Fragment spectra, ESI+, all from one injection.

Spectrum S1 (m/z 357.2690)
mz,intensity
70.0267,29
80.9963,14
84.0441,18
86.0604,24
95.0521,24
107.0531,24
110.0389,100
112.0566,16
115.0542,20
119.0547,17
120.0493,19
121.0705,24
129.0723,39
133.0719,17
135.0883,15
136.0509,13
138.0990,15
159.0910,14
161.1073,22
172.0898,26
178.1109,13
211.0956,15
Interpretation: Low-mass fragments fit 115.0542 C9H7+, 86.0604 C4H8NO+, 84.0441 C4H6NO+. Commonly read as 84.0441 (glutamate or glutamine fragment), though other structures fit. tR 256 s.

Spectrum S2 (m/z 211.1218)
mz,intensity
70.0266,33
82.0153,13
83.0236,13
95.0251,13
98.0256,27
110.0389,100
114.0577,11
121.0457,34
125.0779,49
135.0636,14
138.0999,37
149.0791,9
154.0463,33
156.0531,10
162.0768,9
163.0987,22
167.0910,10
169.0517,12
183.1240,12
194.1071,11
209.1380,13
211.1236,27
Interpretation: No annotation. tR 258 s.

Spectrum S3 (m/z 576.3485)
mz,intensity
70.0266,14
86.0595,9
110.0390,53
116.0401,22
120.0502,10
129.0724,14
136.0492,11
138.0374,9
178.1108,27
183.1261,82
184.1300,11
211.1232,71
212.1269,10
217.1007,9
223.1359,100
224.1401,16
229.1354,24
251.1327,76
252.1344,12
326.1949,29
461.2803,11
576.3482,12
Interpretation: Low-mass fragments fit 86.0595 C4H8NO+. tR 259 s.

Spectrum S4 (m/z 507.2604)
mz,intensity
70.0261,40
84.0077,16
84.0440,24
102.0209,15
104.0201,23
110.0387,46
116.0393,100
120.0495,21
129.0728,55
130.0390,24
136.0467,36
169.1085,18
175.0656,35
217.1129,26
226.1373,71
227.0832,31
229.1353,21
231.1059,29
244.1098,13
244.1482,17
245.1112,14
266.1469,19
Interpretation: Low-mass fragments fit 84.0440 C4H6NO+, 84.0077 C3H2NO2+. Commonly read as 84.0440 (glutamate or glutamine fragment), though other structures fit. tR 268 s.

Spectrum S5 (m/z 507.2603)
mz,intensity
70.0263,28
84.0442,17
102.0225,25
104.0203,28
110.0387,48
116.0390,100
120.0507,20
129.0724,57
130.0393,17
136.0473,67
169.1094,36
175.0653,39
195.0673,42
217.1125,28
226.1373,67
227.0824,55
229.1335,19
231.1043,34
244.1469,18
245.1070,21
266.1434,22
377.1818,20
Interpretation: Low-mass fragments fit 130.0393 C7H4N3+, 84.0442 C4H6NO+. Commonly read as 84.0442 (glutamate or glutamine fragment), though other structures fit. tR 270 s.

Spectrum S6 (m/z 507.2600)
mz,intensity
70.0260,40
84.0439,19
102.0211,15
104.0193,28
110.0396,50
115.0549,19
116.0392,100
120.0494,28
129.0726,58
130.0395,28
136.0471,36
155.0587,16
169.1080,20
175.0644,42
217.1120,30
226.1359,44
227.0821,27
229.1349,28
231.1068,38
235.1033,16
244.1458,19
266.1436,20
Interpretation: Low-mass fragments fit 169.1080 C7H13N4O+, 130.0395 C7H4N3+, 115.0549 C9H7+, 84.0439 C4H6NO+. Commonly read as 84.0439 (glutamate or glutamine fragment), though other structures fit. tR 276 s.

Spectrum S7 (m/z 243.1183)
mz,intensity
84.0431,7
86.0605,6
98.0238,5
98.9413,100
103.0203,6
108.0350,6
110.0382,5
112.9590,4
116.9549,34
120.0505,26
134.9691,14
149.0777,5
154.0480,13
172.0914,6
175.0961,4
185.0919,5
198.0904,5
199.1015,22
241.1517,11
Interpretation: Low-mass fragments fit 98.0238 C4H4NO2+, 86.0605 C4H8NO+. tR 295 s.

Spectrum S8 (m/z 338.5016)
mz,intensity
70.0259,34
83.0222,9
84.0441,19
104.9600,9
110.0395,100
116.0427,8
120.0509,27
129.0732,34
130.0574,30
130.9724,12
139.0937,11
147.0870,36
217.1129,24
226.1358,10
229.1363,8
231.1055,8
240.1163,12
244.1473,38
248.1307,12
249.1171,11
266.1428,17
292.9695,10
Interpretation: Low-mass fragments fit 84.0441 C4H6NO+. Commonly read as 84.0441 (glutamate or glutamine fragment), though other structures fit. tR 300 s.

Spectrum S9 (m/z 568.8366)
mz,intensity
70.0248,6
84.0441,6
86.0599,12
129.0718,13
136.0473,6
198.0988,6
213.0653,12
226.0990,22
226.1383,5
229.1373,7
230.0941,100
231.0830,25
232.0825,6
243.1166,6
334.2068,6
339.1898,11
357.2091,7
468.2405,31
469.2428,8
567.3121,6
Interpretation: Low-mass fragments fit 86.0599 C4H8NO+, 84.0441 C4H6NO+. tR 320 s.

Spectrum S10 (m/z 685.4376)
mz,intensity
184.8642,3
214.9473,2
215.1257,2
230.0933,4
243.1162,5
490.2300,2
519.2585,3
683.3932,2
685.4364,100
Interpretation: Composition C42H63NaO4P+; not identified further. Another ion of the same compound would help confirm this. tR 383 s.

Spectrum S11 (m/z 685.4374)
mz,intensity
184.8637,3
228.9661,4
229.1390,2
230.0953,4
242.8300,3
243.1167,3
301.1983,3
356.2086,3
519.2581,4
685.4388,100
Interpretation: Composition C42H63NaO4P+; not identified further. Another ion of the same compound would help confirm this. tR 385 s.

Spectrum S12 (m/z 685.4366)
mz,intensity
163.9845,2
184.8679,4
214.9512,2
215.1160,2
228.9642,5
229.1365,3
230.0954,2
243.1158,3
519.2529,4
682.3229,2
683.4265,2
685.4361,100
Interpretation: Composition C42H63NaO4P+; not identified further. Another ion of the same compound would help confirm this. tR 388 s.

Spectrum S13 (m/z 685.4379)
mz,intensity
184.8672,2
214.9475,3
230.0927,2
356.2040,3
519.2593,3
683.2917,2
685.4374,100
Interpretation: Composition C42H63NaO4P+; not identified further. Another ion of the same compound would help confirm this. tR 390 s.

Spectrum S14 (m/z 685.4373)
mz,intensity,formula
230.1003,1,
231.0914,2,
243.1170,2,C19H15+
244.1265,1,
329.2354,2,
356.2002,2,
519.2617,3,C30H41NaO4P+ (loss of C12H22)
685.4382,100,C42H63NaO4P+ precursor
Interpretation: [M+Na]+ of C42H63O4P, probably Tris(2,4-di-tert-butylphenyl)phosphate, CC(C)(C)c1ccc(OP(=O)(Oc2ccc(C(C)(C)C)cc2C(C)(C)C)Oc2ccc(C(C)(C)C)cc2C(C)(C)C)c(C(C)(C)C)c1. Class: Organic phosphoric acids and derivatives. Another ion of the same compound would help confirm this. tR 392 s.

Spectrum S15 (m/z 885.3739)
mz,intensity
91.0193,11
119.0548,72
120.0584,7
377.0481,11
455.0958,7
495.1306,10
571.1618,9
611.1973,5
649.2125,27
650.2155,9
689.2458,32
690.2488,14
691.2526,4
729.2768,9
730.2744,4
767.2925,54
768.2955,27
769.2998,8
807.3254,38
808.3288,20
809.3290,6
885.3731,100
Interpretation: Ion formula probably C42H61O20+. Another ion of the same compound would help confirm this. tR 393 s.

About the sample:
Sample origin: Paenibacillus
Acquired on: impact HD
Treatment: coffee extract
Material: bacterial culture extract
Time: 48 h
Medium: BHI
Project: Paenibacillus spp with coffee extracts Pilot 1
Keywords: Paenibacillus, Coffee
